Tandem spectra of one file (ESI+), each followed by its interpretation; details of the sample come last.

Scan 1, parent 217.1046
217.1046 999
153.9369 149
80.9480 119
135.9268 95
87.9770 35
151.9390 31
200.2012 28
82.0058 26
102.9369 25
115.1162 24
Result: Likely inorganic or metal-containing ion. Observed at 9.2 min.

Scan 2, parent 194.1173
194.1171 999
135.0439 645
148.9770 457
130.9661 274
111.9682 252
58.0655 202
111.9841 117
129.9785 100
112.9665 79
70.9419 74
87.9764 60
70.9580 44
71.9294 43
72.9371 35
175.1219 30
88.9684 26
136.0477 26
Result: C11H16NO2+; most likely C11H16NO2 as [M]+. No structure assigned. Observed at 9.1 min.

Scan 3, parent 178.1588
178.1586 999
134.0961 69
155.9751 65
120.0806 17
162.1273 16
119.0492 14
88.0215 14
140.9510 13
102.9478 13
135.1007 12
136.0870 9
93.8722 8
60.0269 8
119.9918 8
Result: The ion is C12H20N+. Observed at 9.2 min.

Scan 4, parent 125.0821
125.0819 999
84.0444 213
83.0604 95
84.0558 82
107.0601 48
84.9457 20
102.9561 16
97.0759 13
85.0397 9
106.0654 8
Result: Tentative composition C5H9N4+. Observed at 9.3 min.

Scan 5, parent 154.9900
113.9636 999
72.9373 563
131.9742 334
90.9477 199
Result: Likely inorganic or metal-containing ion. Observed at 9.1 min.

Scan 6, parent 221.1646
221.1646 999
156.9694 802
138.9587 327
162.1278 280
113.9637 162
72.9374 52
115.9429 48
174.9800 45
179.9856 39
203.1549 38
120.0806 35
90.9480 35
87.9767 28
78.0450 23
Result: Likely inorganic or metal-containing ion. Observed at 9.1 min.

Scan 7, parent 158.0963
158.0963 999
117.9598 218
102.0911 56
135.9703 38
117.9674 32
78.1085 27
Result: Likely inorganic or metal-containing ion. A better scan would help confirm this. Observed at 9.6 min.

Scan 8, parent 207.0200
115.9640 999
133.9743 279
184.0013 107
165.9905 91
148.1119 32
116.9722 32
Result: Likely inorganic or metal-containing ion. A better scan would help confirm this. Observed at 9.5 min.

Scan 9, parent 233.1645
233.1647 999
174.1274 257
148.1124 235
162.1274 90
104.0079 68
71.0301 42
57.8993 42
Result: C14H21N2O+; most likely C14H20N2O as [M+H]+. No structure assigned. Observed at 9.2 min.
Peak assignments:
  233.1647 C14H21N2O+ (precursor)
  174.1274 C12H16N+ loss of C2H5NO
  162.1274 C11H16N+ loss of C3H5NO
  148.1124 C10H14N+ loss of C4H7NO

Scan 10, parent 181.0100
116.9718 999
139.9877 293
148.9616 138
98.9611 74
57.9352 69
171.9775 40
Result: Likely inorganic or metal-containing ion. Observed at 9.4 min.

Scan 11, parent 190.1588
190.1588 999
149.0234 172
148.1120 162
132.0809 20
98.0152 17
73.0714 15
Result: Tentative composition C13H20N+. Observed at 9.3 min.
Peak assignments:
  190.1588 C13H20N+ (precursor)
  148.1120 C10H14N+ loss of C3H6
  132.0809 C9H10N+ loss of C4H10
Ranked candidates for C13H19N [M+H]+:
  1,7-dimethyl-3-propan-2-yl-6,7-dihydroindole, CC(C)c1cn(C)c2c1C=CCC2C: 0.07
  N-but-3-enyl-2-propylaniline, C=CCCNc1ccccc1CCC: 0.04
  4,5-dimethyl-2-propan-2-yl-4,5-dihydroisoindole, CC1C=Cc2cn(C(C)C)cc2C1C: 0.03
  not listed: 0.86

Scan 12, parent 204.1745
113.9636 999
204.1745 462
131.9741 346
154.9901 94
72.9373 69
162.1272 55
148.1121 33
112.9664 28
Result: Tentative composition C14H22N+. This spectrum alone may not be enough to confirm it. Much of the strong signal is not assigned to this ion. Observed at 9.2 min.

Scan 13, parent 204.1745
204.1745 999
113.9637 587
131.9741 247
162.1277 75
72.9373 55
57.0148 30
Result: Tentative composition C14H22N+. A better scan would help confirm this. Observed at 9.6 min.

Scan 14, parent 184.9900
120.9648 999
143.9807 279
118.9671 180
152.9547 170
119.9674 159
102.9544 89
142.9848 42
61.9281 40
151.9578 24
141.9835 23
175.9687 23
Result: Likely inorganic or metal-containing ion. Observed at 9.5 min.

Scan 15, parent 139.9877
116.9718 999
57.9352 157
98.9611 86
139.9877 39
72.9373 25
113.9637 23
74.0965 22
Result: Likely inorganic or metal-containing ion. A better scan would help confirm this. Observed at 9.5 min.

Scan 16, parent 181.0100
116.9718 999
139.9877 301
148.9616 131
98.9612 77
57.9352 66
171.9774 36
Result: Likely inorganic or metal-containing ion. Observed at 9.6 min.

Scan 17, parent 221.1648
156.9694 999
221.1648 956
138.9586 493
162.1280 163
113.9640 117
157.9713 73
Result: The ion is C13H21N2O+. A better scan would help confirm this. Much of the strong signal is not assigned to this ion. Observed at 9.3 min.

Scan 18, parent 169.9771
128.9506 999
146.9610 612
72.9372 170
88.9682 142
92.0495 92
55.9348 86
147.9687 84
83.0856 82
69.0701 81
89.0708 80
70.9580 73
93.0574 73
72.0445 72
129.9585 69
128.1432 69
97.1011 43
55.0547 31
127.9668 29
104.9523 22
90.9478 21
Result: Likely inorganic or metal-containing ion. Observed at 9.2 min.

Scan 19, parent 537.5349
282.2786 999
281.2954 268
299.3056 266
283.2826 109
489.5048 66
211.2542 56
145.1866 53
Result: [M+H]+ of C34H68N2O2; a weak lead is N-[2-(hexadecanoylamino)ethyl]hexadecanamide, CCCCCCCCCCCCCCCC(=O)NCCNC(=O)CCCCCCCCCCCCCCC or something close to it. Observed at 9.6 min.
Peak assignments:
  299.3056 C18H39N2O+
  282.2786 C18H36NO+
  281.2954 C18H37N2+
Ranked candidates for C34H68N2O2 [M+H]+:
  N-[2-(hexadecanoylamino)ethyl]hexadecanamide, CCCCCCCCCCCCCCCC(=O)NCCNC(=O)CCCCCCCCCCCCCCC: 0.68
  not listed: 0.32

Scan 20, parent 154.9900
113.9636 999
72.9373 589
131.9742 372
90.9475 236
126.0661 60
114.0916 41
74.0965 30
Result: Likely inorganic or metal-containing ion. Observed at 9.3 min.

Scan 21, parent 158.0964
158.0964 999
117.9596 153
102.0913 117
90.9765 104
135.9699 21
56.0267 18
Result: Likely inorganic or metal-containing ion. A better scan would help confirm this. Observed at 9.4 min.

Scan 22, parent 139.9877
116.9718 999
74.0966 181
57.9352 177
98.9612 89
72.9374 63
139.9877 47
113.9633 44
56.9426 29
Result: Likely inorganic or metal-containing ion. Observed at 9.1 min.

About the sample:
Species: Rattus
MS platform: Q Exactive
Preparation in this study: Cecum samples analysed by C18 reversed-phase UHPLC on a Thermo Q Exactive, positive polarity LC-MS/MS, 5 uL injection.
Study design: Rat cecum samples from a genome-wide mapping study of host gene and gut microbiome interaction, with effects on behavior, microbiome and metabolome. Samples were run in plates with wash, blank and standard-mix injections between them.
Material: cecum
Method: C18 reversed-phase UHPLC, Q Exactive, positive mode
Study: SEED - Rat Cecum
MassIVE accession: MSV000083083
